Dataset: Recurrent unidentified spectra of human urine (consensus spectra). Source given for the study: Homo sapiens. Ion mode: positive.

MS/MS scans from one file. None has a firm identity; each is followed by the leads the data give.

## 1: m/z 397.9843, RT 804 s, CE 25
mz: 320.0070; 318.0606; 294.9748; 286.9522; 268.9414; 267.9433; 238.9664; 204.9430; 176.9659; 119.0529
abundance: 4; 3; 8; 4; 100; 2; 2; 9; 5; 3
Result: Reads as inorganic or metal-containing ion. Estimated probability 0.80.

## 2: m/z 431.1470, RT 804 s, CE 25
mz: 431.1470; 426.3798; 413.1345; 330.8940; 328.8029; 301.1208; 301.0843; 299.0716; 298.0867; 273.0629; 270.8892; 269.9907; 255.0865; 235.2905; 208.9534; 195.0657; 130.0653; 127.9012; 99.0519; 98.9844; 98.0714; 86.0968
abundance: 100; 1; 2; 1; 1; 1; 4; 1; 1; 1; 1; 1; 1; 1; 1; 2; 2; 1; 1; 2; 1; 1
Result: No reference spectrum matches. No confident formula. By mass alone: 130.0653 C9H8N+, 98.0714 C4H8N3+, 86.0968 C5H12N+. Commonly read as 130.0653 (indole methylene), 86.0968 (leucine or isoleucine immonium), though other structures fit.

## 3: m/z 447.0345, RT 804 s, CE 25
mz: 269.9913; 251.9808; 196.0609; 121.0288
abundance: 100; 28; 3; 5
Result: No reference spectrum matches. Formula candidates: C15H15N2O12S+ 0.27; C18H12ClN4O8+ 0.09; C17H12N4O9P+ 0.09.

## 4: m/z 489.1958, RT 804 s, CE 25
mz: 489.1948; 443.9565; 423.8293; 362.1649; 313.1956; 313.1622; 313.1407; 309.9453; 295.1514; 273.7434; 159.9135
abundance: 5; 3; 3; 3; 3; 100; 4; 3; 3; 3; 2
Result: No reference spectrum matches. Formula candidates: C27H29N4O3S+ 0.09.

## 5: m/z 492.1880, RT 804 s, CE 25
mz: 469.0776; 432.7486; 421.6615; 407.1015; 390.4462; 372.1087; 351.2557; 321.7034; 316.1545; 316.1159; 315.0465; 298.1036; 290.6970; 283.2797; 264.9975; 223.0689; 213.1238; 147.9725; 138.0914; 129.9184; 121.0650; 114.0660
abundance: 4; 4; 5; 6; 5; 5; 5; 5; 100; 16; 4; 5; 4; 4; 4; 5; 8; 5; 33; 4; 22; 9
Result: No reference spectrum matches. No confident formula. By mass alone: 138.0914 C8H12NO+, 121.0650 C8H9O+, 114.0660 C4H8N3O+.

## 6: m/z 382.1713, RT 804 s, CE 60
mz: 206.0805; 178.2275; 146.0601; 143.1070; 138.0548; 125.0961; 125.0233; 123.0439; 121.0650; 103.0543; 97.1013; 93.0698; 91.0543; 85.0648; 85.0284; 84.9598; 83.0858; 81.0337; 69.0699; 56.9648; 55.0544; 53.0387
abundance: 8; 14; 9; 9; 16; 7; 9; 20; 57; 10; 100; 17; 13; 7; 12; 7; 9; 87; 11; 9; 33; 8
assignment: -; -; -; C8H15O2+; -; C8H13O+; C6H5O3+; C7H7O2+; C8H9O+; C8H7+; C7H13+; C7H9+; C7H7+; C5H9O+; C4H5O2+; -; C6H11+; C5H5O+; C5H9+; -; C4H7+; C4H5+
Result: Likely formula C15H24O10 ([M+NH4]+, ion C15H28NO10+). A better scan would help confirm this. Estimated probability 0.90.

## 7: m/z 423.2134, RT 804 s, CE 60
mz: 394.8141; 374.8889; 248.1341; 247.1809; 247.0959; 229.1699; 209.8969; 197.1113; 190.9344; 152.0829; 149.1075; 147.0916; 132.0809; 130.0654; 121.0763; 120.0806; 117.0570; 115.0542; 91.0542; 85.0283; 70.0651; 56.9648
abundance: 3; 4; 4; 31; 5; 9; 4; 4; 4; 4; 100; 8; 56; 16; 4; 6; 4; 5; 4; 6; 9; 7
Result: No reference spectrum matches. Formula candidates: C21H31N2O7+ 0.28; C22H35N2O2S2+ 0.09. Neutral losses: C6H8O6 to 247.1809. By mass alone: 149.1075 C9H13N2+, 147.0916 C9H11N2+, 132.0809 C9H10N+, 130.0654 C9H8N+, 120.0806 C8H10N+, 115.0542 C9H7+, 85.0283 C4H5O2+, 70.0651 C4H8N+. Commonly read as 130.0654 (indole methylene), though other structures fit.

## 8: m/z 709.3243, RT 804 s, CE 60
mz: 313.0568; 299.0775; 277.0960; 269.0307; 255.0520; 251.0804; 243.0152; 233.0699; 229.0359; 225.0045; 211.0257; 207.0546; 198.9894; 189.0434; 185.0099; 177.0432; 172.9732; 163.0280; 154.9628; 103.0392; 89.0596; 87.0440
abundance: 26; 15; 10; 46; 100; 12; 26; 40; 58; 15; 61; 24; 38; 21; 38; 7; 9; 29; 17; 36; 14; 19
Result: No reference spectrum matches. No confident formula. By mass alone: 103.0392 C4H7O3+, 89.0596 C4H9O2+, 87.0440 C4H7O2+.

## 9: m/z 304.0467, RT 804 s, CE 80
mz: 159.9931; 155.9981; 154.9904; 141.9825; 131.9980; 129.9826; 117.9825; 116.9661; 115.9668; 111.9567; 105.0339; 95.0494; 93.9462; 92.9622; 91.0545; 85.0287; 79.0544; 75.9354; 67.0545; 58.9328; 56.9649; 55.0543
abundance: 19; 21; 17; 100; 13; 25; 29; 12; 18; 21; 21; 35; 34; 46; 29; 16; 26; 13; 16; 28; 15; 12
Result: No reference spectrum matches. No confident formula. By mass alone: 95.0494 C6H7O+, 91.0545 C7H7+, 85.0287 C4H5O2+, 79.0544 C6H7+, 67.0545 C5H7+, 55.0543 C4H7+. Commonly read as 91.0545 (benzyl or tropylium), though other structures fit.

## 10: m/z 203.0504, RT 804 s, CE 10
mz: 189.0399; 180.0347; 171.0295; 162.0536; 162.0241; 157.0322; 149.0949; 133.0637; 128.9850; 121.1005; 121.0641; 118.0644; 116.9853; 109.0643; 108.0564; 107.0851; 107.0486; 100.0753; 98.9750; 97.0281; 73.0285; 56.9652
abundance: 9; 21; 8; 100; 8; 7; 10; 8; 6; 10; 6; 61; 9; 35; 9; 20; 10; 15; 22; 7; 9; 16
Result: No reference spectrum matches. No confident formula. By mass alone: 73.0285 C3H5O2+.

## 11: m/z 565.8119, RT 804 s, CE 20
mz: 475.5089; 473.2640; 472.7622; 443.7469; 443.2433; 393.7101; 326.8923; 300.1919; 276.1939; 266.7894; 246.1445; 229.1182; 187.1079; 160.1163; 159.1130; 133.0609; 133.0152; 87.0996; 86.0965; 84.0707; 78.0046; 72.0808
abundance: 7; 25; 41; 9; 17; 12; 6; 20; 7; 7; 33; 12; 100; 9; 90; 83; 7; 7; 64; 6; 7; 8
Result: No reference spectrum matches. No confident formula. By mass alone: 159.1130 C7H15N2O2+, 86.0965 C5H12N+, 72.0808 C4H10N+. Commonly read as 86.0965 (leucine or isoleucine immonium), though other structures fit.

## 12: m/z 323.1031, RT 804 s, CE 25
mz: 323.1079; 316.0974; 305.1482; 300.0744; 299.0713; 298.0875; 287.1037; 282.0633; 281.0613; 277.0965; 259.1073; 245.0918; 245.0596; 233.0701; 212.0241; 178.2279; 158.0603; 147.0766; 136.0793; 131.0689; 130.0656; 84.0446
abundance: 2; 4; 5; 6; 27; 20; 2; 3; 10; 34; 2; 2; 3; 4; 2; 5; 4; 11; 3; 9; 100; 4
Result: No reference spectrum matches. No confident formula. By mass alone: 147.0766 C5H11N2O3+, 130.0656 C9H8N+. Commonly read as 130.0656 (indole methylene), though other structures fit.

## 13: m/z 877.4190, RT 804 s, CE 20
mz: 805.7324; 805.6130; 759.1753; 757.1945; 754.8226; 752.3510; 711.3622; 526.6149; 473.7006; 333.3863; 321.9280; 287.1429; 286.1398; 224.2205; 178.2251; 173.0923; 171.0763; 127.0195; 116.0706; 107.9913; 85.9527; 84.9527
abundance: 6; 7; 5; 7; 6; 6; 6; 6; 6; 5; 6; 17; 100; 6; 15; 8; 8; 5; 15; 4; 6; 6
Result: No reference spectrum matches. No confident formula. By mass alone: 173.0923 C7H13N2O3+, 171.0763 C7H11N2O3+, 116.0706 C5H10NO2+.

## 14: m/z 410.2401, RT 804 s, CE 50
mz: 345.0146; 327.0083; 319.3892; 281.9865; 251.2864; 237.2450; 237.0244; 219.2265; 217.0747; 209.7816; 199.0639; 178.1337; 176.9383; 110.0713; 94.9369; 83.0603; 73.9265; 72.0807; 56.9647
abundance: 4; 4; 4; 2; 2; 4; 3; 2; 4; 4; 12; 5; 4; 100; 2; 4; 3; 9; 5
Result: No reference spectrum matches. No confident formula. By mass alone: 110.0713 C5H8N3+, 72.0807 C4H10N+. Commonly read as 110.0713 (histidine immonium), though other structures fit.

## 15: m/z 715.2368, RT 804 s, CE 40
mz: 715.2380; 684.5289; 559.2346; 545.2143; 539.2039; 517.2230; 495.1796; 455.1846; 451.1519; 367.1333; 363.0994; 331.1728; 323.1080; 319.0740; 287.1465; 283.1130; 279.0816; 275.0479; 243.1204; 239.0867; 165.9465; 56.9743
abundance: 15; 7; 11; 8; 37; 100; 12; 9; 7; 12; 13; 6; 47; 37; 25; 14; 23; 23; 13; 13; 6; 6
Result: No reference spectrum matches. Formula candidates: C37H40NaO13+ 0.35. Neutral losses: C6H8O6 to 539.2039.

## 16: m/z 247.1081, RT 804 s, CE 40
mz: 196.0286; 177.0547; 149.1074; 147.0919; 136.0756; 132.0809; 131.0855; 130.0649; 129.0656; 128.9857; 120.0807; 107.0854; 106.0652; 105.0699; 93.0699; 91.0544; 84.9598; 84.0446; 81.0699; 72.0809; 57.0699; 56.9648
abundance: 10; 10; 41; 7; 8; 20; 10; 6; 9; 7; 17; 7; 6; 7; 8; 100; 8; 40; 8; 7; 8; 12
assignment: -; C10H9O3+; C9H13N2+; C9H11N2+; C8H10NO+ (*NC(=O)Cc1ccccc1); C9H10N+; C10H11+; C9H8N+; C5H9N2O2+ (*NC1CCC(=O)NC1=O); -; C8H10N+; C8H11+; C7H8N+; C8H9+; C7H9+ (*Cc1ccccc1); C7H7+ benzyl/tropylium; -; C4H6NO+; C6H9+; C4H10N+; C4H9+; -
Result: [M+H]+ of C13H14N2O3, probably Antineoplaston A10, O=C1CCC(NC(=O)Cc2ccccc2)C(=O)N1. Estimated probability 0.78.
Structure candidates, most likely first: Antineoplaston A10, O=C1CCC(NC(=O)Cc2ccccc2)C(=O)N1 as [M+H]+, p=78%; O=C1CCC(NC(=O)C2=CCC=CC=C2)C(=O)N1 as [M+H]+, p=6%; Phenylacetylglutamine, NC(=O)CCC(NC(=O)Cc1ccccc1)C(=O)O as [M+H-H2O]+, p=5%; none of these, p=11%

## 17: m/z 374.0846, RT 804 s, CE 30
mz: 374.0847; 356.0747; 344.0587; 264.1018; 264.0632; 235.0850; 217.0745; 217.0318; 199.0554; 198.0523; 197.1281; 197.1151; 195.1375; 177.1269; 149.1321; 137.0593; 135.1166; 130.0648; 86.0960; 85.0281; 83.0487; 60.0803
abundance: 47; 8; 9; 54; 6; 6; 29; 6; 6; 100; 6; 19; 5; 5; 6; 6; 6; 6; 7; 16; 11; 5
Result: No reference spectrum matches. No confident formula. Neutral losses: C6H8O6 to 198.0523. By mass alone: 135.1166 C10H15+, 85.0281 C4H5O2+. Commonly read as 85.0281 (the acylcarnitine marker), though other structures fit.

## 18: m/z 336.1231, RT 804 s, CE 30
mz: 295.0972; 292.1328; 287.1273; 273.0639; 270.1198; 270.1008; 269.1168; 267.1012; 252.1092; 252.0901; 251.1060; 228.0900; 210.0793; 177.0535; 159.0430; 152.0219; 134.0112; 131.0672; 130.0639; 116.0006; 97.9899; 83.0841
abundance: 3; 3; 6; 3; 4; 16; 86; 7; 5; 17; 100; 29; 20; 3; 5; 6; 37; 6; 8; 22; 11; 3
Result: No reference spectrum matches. Formula candidates: C12H22N3O6S+ 0.08.

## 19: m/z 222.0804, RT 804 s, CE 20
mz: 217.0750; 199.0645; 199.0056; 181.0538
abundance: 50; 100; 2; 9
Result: Probably not a sample metabolite as such: calcium adduct ion, CaC10H16NO2+. Estimated probability 0.53.

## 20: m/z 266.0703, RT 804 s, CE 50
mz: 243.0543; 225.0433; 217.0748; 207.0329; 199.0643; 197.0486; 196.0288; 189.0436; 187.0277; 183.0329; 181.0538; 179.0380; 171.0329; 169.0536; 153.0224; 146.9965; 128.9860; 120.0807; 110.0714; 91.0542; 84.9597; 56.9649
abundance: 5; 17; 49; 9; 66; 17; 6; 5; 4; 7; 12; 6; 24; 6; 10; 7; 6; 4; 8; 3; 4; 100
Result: Probably not a sample metabolite as such: calcium adduct ion, CaC11H16NO4+. Estimated probability 0.71.

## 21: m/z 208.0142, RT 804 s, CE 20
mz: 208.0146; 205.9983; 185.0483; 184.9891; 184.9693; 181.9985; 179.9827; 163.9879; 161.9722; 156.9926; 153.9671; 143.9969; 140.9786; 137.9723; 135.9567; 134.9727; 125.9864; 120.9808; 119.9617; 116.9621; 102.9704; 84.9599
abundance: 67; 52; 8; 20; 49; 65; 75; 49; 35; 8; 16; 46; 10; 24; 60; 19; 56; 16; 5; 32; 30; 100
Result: Reads as inorganic or metal-containing ion. Estimated probability 0.80.

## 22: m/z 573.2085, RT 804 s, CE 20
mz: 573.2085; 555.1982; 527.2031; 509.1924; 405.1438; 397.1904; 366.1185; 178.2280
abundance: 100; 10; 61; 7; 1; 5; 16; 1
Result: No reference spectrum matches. No confident formula. Neutral losses: H2O to 555.1982, CH2O2 to 527.2031, CH2O2 + H2O to 509.1924.
